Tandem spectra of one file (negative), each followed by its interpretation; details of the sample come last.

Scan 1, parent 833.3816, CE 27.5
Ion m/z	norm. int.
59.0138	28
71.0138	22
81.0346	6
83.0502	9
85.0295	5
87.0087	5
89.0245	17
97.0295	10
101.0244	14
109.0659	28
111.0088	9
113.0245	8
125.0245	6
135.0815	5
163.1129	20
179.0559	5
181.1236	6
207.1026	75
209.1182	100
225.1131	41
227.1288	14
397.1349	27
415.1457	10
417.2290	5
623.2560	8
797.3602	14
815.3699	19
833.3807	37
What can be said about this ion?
Best ion formula, uncertain: C39H61O19-. (p = 0.56).
Annotated peaks: 59.0138 C2H3O2-; 71.0138 C3H3O2-; 81.0346 C5H5O-; 83.0502 C5H7O-; 85.0295 C4H5O2-; 87.0087 C3H3O3-; 89.0245 C3H5O3-; 97.0295 C5H5O2-; 101.0244 C4H5O3-; 109.0659 C7H9O-; 111.0088 C5H3O3-; 113.0245 C5H5O3-; 125.0245 C6H5O3-; 135.0815 C9H11O-; 163.1129 C11H15O-; 179.0559 C6H11O6-; 181.1236 C11H17O2-; 207.1026 C12H15O3-; 209.1182 C12H17O3-; 225.1131 C12H17O4-; 227.1288 C12H19O4-; 397.1349 C15H25O12-; 415.1457 C15H27O13-; 417.2290 C24H33O6-; 623.2560 C27H43O16-; 797.3602 C39H57O17-; 833.3807 C39H61O19- (precursor)

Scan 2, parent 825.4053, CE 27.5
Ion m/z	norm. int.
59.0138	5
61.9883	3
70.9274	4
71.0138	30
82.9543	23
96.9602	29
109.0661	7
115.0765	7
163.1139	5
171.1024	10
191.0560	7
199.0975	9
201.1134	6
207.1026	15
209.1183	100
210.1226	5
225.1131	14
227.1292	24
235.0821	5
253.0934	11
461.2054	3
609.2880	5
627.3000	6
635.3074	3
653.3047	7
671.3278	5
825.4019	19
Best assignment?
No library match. Formula: undetermined. Low-mass fragments fit 115.0765 C6H11O2-, 109.0661 C7H9O-, 71.0138 C3H3O2-.

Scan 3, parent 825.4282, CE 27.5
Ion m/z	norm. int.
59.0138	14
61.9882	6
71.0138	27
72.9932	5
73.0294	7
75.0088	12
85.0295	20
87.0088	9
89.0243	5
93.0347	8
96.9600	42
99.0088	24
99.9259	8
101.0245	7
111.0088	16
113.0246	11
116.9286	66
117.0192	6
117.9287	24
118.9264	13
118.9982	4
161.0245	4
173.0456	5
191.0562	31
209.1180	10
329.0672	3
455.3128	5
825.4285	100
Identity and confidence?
C42H65O16-; most likely C42H66O16 as [M-H]-. No structure assigned. (p = 0.84).
Annotated peaks: 59.0138 C2H3O2-; 71.0138 C3H3O2-; 72.9932 C2HO3-; 73.0294 C3H5O2-; 75.0088 C2H3O3-; 85.0295 C4H5O2-; 87.0088 C3H3O3-; 89.0243 C3H5O3-; 93.0347 C6H5O-; 99.0088 C4H3O3-; 101.0245 C4H5O3-; 111.0088 C5H3O3-; 113.0246 C5H5O3-; 117.0192 C4H5O4-; 118.9982 C3H3O5-; 161.0245 C9H5O3-; 173.0456 C7H9O5-; 191.0562 C7H11O6-; 209.1180 C12H17O3-; 329.0672 C17H13O7-; 825.4285 C42H65O16- (precursor)
Structure candidates for C42H66O16 [M-H]-, most likely first: 0.15 CC(=CCC(O)C(C)C1CCC2(C)C3CCC4C(C)(C(=O)O)C(OC5OC(C(=O)O)C(O)C(O)C5OC5OC(CO)C(O)C(O)C5O)CCC45CC35CCC12C)CO; 0.85 none of these

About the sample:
Source given for the study: Gardenia jasminoides
Instrument: Q Exactive
Project: Reference metabolome of Gardenia jasminoides, several tissues, redundant spectra removed
